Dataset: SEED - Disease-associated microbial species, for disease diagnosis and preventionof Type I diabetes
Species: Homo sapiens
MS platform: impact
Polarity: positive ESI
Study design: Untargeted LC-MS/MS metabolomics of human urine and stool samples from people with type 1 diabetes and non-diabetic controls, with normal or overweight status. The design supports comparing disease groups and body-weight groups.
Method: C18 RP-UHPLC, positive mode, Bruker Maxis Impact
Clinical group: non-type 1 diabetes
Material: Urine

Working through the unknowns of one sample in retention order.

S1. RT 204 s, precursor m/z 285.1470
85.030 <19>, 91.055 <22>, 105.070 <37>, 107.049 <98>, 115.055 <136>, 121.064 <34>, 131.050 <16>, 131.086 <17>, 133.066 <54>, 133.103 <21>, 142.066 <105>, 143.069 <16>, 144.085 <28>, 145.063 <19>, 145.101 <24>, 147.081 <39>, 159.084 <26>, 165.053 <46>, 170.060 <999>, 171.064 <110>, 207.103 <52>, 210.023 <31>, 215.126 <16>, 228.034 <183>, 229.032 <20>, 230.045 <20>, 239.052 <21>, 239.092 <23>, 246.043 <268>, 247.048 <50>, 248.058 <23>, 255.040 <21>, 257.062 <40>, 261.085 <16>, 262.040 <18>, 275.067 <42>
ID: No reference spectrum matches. Formula: undetermined. Small ions: 115.055 C9H7+, 107.049 C7H7O+.

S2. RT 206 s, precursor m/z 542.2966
107.049 <136> C7H7O+, 133.064 <93> C9H9O+, 137.059 <84> C8H9O2+, 141.017 <106>, 147.079 <92> C10H11O+, 147.117 <88> C11H15+, 159.029 <98> C6H7O5+, 159.116 <119> C12H15+, 170.061 <133> C11H8NO+, 173.097 <117> C12H13O+, 227.179 <174> C17H23+, 253.194 <403> C19H25+, 254.200 <111>, 255.210 <335> C19H27+, 265.195 <140> C20H25+, 267.138 <252> C18H19O2+, 271.206 <999> C19H27O+, 272.209 <172>, 273.221 <102> C19H29O+, 283.205 <596> C20H27O+, 284.209 <103>, 289.214 <207>, 293.111 <113>, 295.206 <179> C21H27O+, 301.216 <864> C20H29O2+, 302.219 <238>, 313.217 <234> C21H29O2+, 319.228 <144>, 330.241 <152> C21H32NO2+, 346.239 <145> C21H32NO3+, 348.254 <493> C21H34NO3+, 349.258 <106>, 366.266 <348>, 367.266 <108>, 447.237 <104> C25H35O7+ (loss of C2H9NO3), 542.299 <231> precursor
ID: Tentative composition C27H44NO10+.

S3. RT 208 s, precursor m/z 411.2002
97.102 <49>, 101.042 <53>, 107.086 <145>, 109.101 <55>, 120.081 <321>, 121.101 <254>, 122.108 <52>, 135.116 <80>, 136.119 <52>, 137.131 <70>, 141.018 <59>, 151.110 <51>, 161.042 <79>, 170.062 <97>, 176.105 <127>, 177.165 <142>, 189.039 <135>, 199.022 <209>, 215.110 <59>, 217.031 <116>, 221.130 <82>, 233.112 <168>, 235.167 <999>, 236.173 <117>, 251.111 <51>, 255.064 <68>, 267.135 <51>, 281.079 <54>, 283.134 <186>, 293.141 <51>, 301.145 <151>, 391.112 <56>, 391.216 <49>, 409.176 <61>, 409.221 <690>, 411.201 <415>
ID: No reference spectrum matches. Formula: undetermined. Small ions: 135.116 C10H15+, 121.101 C9H13+, 120.081 C8H10N+, 109.101 C8H13+.

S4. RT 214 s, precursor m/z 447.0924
85.029 <103> C4H5O2+, 113.024 <53>, 119.082 <50>, 121.101 <54> C9H13+, 125.096 <79>, 133.100 <82>, 135.118 <50>, 137.060 <286> C8H9O2+, 141.018 <68> C6H5O4+, 149.129 <41>, 153.016 <69>, 159.115 <43>, 175.148 <167>, 177.092 <42> C11H13O2+, 191.143 <45>, 193.038 <41>, 193.159 <57>, 197.082 <39>, 203.111 <39>, 204.106 <72>, 209.083 <51>, 223.083 <45>, 227.097 <45>, 227.129 <172>, 233.119 <92>, 243.131 <50>, 245.104 <77>, 269.106 <62>, 271.060 <999> C15H11O5+, 271.150 <57>, 272.064 <183>, 273.078 <69>, 287.116 <251>, 305.127 <93>, 367.108 <46>, 445.139 <41>
ID: Tentatively apigenin-7-O-glucuronide, O=C(O)C1OC(Oc2cc(O)c3c(=O)cc(-c4ccc(O)cc4)oc3c2)C(O)C(O)C1O or a related isomer (C21H18O11, [M+H]+). Class: Flavonoids.
Possible structures for C21H18O11 [M+H]+ (probability): apigenin-7-O-glucuronide, O=C(O)C1OC(Oc2cc(O)c3c(=O)cc(-c4ccc(O)cc4)oc3c2)C(O)C(O)C1O 0.06; O=C(O)C1OC(Oc2ccc(-c3cc(=O)c4c(O)cc(O)cc4o3)cc2)C(O)C(O)C1O 0.04; not listed 0.90

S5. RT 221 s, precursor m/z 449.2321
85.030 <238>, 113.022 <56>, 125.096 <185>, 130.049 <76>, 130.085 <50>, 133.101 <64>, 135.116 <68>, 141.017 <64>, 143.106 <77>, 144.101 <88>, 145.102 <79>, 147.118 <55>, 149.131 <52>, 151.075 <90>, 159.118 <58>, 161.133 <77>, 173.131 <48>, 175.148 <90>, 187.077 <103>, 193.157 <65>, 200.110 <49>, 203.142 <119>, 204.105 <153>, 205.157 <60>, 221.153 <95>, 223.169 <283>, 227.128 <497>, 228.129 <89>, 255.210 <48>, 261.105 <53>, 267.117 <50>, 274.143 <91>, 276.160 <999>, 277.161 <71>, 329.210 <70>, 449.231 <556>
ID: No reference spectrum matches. Formula: undetermined. Small ions: 161.133 C12H17+, 145.102 C11H13+, 133.101 C10H13+.

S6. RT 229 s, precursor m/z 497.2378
117.070 <92> C9H9+, 131.086 <18>, 141.018 <93> C6H5O4+, 143.086 <50> C11H11+, 145.102 <19>, 157.101 <38>, 159.116 <114> C12H15+, 161.132 <36>, 175.111 <19>, 185.129 <21>, 197.131 <51>, 199.148 <248> C15H19+, 200.152 <51>, 209.132 <21>, 211.149 <33>, 215.144 <18>, 227.143 <259> C16H19O+, 228.147 <39>, 229.124 <24>, 229.158 <48> C16H21O+, 229.195 <28>, 239.179 <261> C18H23+, 240.183 <70>, 245.152 <154>, 246.157 <23>, 257.190 <999> C18H25O+, 258.192 <216>, 267.176 <38>, 275.199 <42>, 285.184 <533> C19H25O2+, 286.187 <111>, 303.195 <430> C19H27O3+, 304.200 <94>, 321.111 <51>, 321.206 <29>, 323.186 <28>
ID: C25H37O10+; most likely C25H36O10 as [M+H]+. No structure assigned.

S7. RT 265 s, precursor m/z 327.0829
76.022 <150> C2H6NS+, 84.045 <152> C4H6NO+, 85.029 <357> C4H5O2+, 88.041 <47>, 91.055 <62> C7H7+, 95.051 <64>, 95.085 <64> C7H11+, 99.043 <128>, 105.000 <108> C3H5O2S+, 105.043 <75>, 105.070 <999> C8H9+, 106.073 <108>, 117.976 <51>, 118.031 <108>, 119.084 <86>, 122.026 <936> C3H8NO2S+, 130.050 <410> C5H8NO3+, 131.076 <56>, 144.101 <95> C7H14NO2+, 147.027 <45> C9H7S+, 149.061 <52>, 163.980 <60>, 164.052 <218>, 165.090 <295>, 183.097 <54>, 198.041 <263> C9H12NS2+, 241.108 <55>, 243.090 <49>, 259.120 <61>, 303.116 <51>
ID: [M+H]+ of C14H18N2O3S2; best candidate, uncertain: CC(=O)NC(CSC(=S)NCCc1ccccc1)C(=O)O. Class: Carboxylic acids and derivatives.
Possible structures for C14H18N2O3S2 [M+H]+ (probability): CC(=O)NC(CSC(=S)NCCc1ccccc1)C(=O)O 0.70; not listed 0.30

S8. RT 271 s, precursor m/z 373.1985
98.977 <24>, 137.062 <28>, 149.059 <157> C9H9O2+, 162.110 <27>, 208.995 <33>, 232.997 <24>, 251.008 <30>, 355.188 <86> C20H28NaO4+ (loss of H2O), 373.198 <999> precursor
ID: C20H30NaO5+; most likely C20H30O5 as [M+Na]+. No structure assigned.

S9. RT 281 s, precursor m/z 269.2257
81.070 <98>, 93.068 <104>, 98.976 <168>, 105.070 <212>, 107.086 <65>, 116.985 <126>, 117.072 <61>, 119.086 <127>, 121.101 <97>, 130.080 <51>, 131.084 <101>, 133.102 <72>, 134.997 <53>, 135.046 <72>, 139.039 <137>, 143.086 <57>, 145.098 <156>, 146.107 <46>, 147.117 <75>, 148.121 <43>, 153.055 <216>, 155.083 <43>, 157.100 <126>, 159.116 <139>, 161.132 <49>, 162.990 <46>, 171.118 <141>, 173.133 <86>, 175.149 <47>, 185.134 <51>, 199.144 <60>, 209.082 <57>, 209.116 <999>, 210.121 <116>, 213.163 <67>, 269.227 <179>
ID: Tentative composition C20H29+. Much of the strong signal is not assigned to this ion.

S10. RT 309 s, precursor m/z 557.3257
81.068 <35>, 84.046 <45>, 85.029 <316> C4H5O2+, 86.034 <35>, 91.054 <39> C7H7+, 93.070 <46> C7H9+, 95.083 <68>, 105.070 <66> C8H9+, 107.083 <39>, 119.085 <59> C9H11+, 121.100 <65>, 122.027 <148> C3H8NO2S+, 130.050 <447> C5H8NO3+, 130.087 <62> C6H12NO2+, 131.050 <35>, 133.099 <65>, 142.939 <77>, 144.101 <108> C7H14NO2+, 145.102 <36>, 149.136 <37>, 157.048 <87>, 162.113 <39> C7H16NO3+, 163.145 <44>, 164.039 <61>, 183.063 <54>, 189.166 <38>, 203.181 <97>, 215.179 <48> C16H23+, 333.205 <263> C20H29O4+, 334.208 <75>, 335.221 <70> C20H31O4+, 373.175 <38>, 438.300 <46>, 453.176 <48>, 555.310 <921>, 557.326 <999> precursor
ID: Tentative composition C28H49N2O7S+.
